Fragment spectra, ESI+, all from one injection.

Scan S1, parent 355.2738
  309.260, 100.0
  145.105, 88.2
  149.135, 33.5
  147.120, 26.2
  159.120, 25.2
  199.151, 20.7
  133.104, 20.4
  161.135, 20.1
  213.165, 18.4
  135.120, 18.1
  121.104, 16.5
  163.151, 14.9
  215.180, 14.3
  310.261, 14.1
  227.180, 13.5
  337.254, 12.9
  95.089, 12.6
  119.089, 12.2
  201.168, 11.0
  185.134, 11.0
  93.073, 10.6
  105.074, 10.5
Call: Low-mass fragments fit 163.151 C12H19+, 149.135 C11H17+. Retention time: 351 s.

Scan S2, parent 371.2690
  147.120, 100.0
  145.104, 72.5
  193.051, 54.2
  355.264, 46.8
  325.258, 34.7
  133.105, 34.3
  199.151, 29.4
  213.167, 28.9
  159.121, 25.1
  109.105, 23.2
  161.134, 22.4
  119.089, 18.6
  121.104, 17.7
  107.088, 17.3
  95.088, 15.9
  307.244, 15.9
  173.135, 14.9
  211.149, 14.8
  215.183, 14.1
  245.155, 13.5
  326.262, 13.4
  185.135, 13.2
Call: Low-mass fragments fit 161.134 C12H17+, 107.088 C8H11+. Retention time: 356 s.

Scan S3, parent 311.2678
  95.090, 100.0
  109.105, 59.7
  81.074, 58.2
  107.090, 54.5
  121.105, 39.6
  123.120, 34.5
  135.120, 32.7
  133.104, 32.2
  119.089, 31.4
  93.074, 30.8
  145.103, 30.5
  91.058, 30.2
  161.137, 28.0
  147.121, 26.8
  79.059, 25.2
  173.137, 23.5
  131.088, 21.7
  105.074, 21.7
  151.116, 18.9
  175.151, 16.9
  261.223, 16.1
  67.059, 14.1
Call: Not annotated. Retention time: 397 s.

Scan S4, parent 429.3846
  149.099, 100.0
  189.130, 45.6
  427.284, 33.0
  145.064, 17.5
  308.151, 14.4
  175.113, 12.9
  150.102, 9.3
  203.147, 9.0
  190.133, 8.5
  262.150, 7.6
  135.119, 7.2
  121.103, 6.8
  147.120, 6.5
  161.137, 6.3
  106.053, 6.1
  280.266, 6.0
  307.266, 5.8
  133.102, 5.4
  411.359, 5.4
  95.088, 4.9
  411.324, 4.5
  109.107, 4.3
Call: Low-mass fragments fit 135.119 C10H15+, 133.102 C10H13+, 121.103 C9H13+. Retention time: 400 s.

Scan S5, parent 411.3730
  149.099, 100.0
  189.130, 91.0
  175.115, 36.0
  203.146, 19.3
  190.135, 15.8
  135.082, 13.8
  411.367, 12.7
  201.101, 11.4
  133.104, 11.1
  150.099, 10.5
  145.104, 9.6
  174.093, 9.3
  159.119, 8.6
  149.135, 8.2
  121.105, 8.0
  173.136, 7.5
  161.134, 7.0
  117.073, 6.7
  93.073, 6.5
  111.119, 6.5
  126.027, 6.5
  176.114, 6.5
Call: Low-mass fragments fit 161.134 C12H17+, 149.135 C11H17+, 111.119 C8H15+. Retention time: 400 s.

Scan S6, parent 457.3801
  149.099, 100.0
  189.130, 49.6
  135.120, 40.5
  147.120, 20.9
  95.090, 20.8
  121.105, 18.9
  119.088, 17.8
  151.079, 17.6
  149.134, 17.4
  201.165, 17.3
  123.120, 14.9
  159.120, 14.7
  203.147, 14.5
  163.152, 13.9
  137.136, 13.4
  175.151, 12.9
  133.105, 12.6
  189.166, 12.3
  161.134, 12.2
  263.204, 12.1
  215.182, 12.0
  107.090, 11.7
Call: Low-mass fragments fit 161.134 C12H17+, 149.134 C11H17+. Retention time: 402 s.

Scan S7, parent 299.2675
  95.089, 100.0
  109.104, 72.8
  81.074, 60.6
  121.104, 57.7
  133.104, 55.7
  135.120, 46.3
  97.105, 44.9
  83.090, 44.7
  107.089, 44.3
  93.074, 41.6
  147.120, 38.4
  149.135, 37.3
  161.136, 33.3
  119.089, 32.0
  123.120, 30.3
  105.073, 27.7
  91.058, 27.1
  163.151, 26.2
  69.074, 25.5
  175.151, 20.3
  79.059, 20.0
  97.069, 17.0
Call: No confident match or formula. Retention time: 408 s.

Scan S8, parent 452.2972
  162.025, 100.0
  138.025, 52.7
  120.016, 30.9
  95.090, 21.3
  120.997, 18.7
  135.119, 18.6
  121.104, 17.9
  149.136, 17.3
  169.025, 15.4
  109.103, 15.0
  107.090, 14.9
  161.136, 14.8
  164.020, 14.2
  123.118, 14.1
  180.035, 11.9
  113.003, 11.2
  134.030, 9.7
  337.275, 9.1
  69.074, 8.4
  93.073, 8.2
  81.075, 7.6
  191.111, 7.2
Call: Low-mass fragments fit 135.119 C10H15+, 123.118 C9H15+, 109.103 C8H13+. Retention time: 423 s.

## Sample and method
Species: Mus musculus
Instrument: impact
Method: LC-MS C18 positive ESI, maXis Impact
Material: feces
Health: healthy
Treatment: uninfected control
Infection phase: post
Latitude and longitude as deposited: 32.84 N, 117.26 W
Time: day 14 post-infection
Extract: 50% methanol
Tags: Chagas, fecal, Trypanosoma cruzi
